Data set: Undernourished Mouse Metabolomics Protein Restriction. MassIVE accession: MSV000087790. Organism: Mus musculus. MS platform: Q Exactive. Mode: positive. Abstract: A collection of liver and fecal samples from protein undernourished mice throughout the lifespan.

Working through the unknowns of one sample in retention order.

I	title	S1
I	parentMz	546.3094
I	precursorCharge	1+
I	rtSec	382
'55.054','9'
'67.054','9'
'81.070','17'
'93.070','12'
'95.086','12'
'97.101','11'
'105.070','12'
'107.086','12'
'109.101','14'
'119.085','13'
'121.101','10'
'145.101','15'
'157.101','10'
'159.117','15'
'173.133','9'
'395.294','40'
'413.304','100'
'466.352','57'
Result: Ion formula C27H48NO8S+; adduct and structure open. Class: Steroids and steroid derivatives. Estimated probability 0.97.
Annotated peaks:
- 55.054 = C4H7+
- 67.054 = C5H7+
- 81.070 = C6H9+
- 93.070 = C7H9+
- 95.086 = C7H11+
- 97.101 = C7H13+
- 105.070 = C8H9+
- 107.086 = C8H11+
- 109.101 = C8H13+
- 119.085 = C9H11+
- 121.101 = C9H13+
- 145.101 = C11H13+
- 157.101 = C12H13+
- 159.117 = C12H15+
- 173.133 = C13H17+
- 466.352 = C27H48NO5+

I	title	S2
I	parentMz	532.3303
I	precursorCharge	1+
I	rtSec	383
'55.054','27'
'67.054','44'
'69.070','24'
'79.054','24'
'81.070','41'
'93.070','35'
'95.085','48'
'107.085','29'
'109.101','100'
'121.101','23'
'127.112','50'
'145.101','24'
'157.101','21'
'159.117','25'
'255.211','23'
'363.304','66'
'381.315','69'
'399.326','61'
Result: Ion formula probably C27H50NO7S+. This ion alone may not settle the call. Estimated probability 0.67.
Annotated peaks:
- 55.054 = C4H7+
- 67.054 = C5H7+
- 69.070 = C5H9+
- 79.054 = C6H7+
- 81.070 = C6H9+
- 93.070 = C7H9+
- 95.085 = C7H11+
- 107.085 = C8H11+
- 109.101 = C8H13+
- 121.101 = C9H13+
- 127.112 = C8H15O+
- 145.101 = C11H13+
- 157.101 = C12H13+
- 159.117 = C12H15+
- 255.211 = C19H27+

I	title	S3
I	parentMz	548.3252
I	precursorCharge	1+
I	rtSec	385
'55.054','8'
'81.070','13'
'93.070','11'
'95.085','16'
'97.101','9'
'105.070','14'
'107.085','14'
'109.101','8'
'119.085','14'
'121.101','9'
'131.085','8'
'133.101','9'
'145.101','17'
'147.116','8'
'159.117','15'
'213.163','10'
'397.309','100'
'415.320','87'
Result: Likely formula C27H46O8S ([M+NH4]+, ion C27H50NO8S+).

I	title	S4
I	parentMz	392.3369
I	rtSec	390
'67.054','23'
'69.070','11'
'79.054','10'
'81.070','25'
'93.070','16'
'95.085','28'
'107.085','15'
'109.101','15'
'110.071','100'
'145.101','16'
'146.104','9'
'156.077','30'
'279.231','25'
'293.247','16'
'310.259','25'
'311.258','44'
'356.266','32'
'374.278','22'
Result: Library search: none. Formula: undetermined. Low-mass fragments fit 156.077 C6H10N3O2+, 145.101 C11H13+, 110.071 C5H8N3+, 109.101 C8H13+, 107.085 C8H11+, 95.085 C7H11+, 93.070 C7H9+, 81.070 C6H9+, 79.054 C6H7+, 69.070 C5H9+, 67.054 C5H7+. Commonly read as 110.071 (histidine immonium), though other structures fit.

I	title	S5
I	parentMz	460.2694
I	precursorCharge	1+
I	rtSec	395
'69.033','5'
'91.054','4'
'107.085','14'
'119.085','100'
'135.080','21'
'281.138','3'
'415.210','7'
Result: Ion formula probably C26H38NO6+. This scan alone may not settle the call. Estimated probability 0.71.
Annotated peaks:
- 69.033 = C4H5O+
- 107.085 = C8H11+
- 119.085 = C9H11+
- 135.080 = C9H11O+
- 415.210 = C24H31O6+

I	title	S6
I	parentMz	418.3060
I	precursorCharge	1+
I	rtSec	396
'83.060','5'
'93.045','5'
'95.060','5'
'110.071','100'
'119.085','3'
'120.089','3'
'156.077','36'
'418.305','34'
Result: A weak lead: FA 18:2 amide of histidine, C24H39N3O3, [M+H]+. Estimated probability 0.51.
Annotated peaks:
- 83.060 = C4H7N2+
- 93.045 = C5H5N2+
- 95.060 = C5H7N2+
- 110.071 = C5H8N3+
- 156.077 = C6H10N3O2+
- 418.305 = C24H40N3O3+ precursor

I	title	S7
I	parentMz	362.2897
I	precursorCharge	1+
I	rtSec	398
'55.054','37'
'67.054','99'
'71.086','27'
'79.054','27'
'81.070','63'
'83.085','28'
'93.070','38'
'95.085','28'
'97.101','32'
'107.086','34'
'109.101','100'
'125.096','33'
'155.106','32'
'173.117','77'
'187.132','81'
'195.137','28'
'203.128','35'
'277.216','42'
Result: Likely formula C19H36O5 ([M+NH4]+, ion C19H40NO5+). Class: Fatty Acyls. Estimated probability 0.99.
Annotated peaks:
- 55.054 = C4H7+
- 67.054 = C5H7+
- 71.086 = C5H11+
- 79.054 = C6H7+
- 81.070 = C6H9+
- 83.085 = C6H11+
- 93.070 = C7H9+
- 95.085 = C7H11+
- 97.101 = C7H13+
- 107.086 = C8H11+
- 109.101 = C8H13+
- 125.096 = C8H13O+
- 155.106 = C9H15O2+
- 173.117 = C9H17O3+
- 187.132 = C10H19O3+
- 195.137 = C12H19O2+
- 203.128 = C10H19O4+
- 277.216 = C18H29O2+

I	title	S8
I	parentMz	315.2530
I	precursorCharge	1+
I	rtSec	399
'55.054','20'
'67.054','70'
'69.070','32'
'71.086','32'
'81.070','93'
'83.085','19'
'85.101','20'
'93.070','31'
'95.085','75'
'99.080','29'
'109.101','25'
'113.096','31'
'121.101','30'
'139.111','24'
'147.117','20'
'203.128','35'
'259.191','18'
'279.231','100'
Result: Likely formula C18H34O4 ([M+H]+, ion C18H35O4+). Class: Fatty Acyls. Estimated probability 0.92.
Annotated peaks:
- 55.054 = C4H7+
- 67.054 = C5H7+
- 69.070 = C5H9+
- 71.086 = C5H11+
- 81.070 = C6H9+
- 83.085 = C6H11+
- 85.101 = C6H13+
- 93.070 = C7H9+
- 95.085 = C7H11+
- 99.080 = C6H11O+
- 109.101 = C8H13+
- 113.096 = C7H13O+
- 121.101 = C9H13+
- 139.111 = C9H15O+
- 147.117 = C11H15+
- 203.128 = C10H19O4+
- 259.191 = C14H27O4+
- 279.231 = C18H31O2+

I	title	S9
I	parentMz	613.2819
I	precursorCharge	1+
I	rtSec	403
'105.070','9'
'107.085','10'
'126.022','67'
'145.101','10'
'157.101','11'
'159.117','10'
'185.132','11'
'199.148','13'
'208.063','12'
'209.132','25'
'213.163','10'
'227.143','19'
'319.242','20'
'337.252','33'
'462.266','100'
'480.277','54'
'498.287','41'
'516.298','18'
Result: Ion formula C26H49N2O10S2+; adduct and structure open. Estimated probability 0.97.
Annotated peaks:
- 105.070 = C8H9+
- 107.085 = C8H11+
- 126.022 = C2H8NO3S+
- 145.101 = C11H13+
- 157.101 = C12H13+
- 159.117 = C12H15+
- 185.132 = C14H17+
- 199.148 = C15H19+
- 208.063 = C7H14NO4S+
- 213.163 = C16H21+
- 227.143 = C16H19O+
- 516.298 = C26H46NO7S+

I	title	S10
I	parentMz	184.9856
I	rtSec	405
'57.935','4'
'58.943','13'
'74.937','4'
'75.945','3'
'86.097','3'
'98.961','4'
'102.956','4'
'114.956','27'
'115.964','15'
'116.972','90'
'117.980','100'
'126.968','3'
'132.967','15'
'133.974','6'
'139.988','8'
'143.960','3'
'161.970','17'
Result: Likely inorganic or metal-containing ion. Estimated probability 0.80.

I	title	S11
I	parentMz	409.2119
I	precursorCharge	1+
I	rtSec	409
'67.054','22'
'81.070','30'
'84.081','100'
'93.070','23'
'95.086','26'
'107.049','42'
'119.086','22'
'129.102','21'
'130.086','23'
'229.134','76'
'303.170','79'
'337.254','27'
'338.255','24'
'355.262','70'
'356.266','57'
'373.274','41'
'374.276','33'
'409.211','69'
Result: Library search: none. Ranked ion formulas (unconfirmed): C24H29N2O4+ 0.34. Low-mass fragments fit 130.086 C6H12NO2+, 129.102 C6H13N2O+, 119.086 C9H11+, 107.049 C7H7O+, 95.086 C7H11+, 93.070 C7H9+, 84.081 C5H10N+, 81.070 C6H9+, 67.054 C5H7+. Commonly read as 84.081 (lysine or pipecolate immonium), though other structures fit.

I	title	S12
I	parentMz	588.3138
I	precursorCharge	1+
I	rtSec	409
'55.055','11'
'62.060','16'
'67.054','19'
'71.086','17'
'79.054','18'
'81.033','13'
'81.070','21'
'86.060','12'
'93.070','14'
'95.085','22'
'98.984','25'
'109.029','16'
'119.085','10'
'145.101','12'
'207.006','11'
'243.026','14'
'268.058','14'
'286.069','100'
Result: Ion formula probably C25H51NO12P+. This scan alone may not settle the call. Estimated probability 0.70.
Annotated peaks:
- 55.055 = C4H7+
- 62.060 = C2H8NO+
- 67.054 = C5H7+
- 71.086 = C5H11+
- 79.054 = C6H7+
- 81.033 = C5H5O+
- 81.070 = C6H9+
- 86.060 = C4H8NO+
- 93.070 = C7H9+
- 95.085 = C7H11+
- 98.984 = H4O4P+
- 109.029 = C6H5O2+
- 119.085 = C9H11+
- 145.101 = C11H13+
- 207.006 = C6H8O6P+
- 243.026 = C6H12O8P+
- 268.058 = C8H15NO7P+
- 286.069 = C8H17NO8P+

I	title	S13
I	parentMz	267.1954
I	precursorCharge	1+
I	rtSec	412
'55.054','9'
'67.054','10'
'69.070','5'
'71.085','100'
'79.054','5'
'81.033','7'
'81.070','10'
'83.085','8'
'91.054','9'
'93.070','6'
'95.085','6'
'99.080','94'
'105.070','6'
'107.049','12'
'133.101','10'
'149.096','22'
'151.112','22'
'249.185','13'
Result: A weak lead: FA 16:3;O, C16H26O3, [M+H]+. Estimated probability 0.58.
Annotated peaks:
- 55.054 = C4H7+
- 67.054 = C5H7+
- 69.070 = C5H9+
- 71.085 = C5H11+
- 79.054 = C6H7+
- 81.033 = C5H5O+
- 81.070 = C6H9+
- 83.085 = C6H11+
- 91.054 = C7H7+
- 93.070 = C7H9+
- 95.085 = C7H11+
- 99.080 = C6H11O+
- 105.070 = C8H9+
- 107.049 = C7H7O+
- 133.101 = C10H13+
- 149.096 = C10H13O+
- 151.112 = C10H15O+
- 249.185 = C16H25O2+

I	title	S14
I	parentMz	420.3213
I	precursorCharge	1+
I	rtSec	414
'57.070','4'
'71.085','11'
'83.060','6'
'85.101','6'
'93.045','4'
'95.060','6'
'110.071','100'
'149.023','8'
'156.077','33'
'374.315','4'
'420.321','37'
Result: A weak lead: FA 18:1 amide of histidine, C24H41N3O3, [M+H]+. Estimated probability 0.54.
Annotated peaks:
- 57.070 = C4H9+
- 71.085 = C5H11+
- 83.060 = C4H7N2+
- 85.101 = C6H13+
- 95.060 = C5H7N2+
- 110.071 = C5H8N3+
- 149.023 = C8H5O3+
- 156.077 = C6H10N3O2+
- 420.321 = C24H42N3O3+ precursor

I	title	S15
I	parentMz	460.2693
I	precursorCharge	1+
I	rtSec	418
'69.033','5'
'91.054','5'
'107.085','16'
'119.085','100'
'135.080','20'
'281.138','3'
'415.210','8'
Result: Ion formula probably C26H38NO6+. This scan alone may not settle the call. Estimated probability 0.70.
Annotated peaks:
- 69.033 = C4H5O+
- 91.054 = C7H7+
- 107.085 = C8H11+
- 119.085 = C9H11+
- 135.080 = C9H11O+
- 415.210 = C24H31O6+
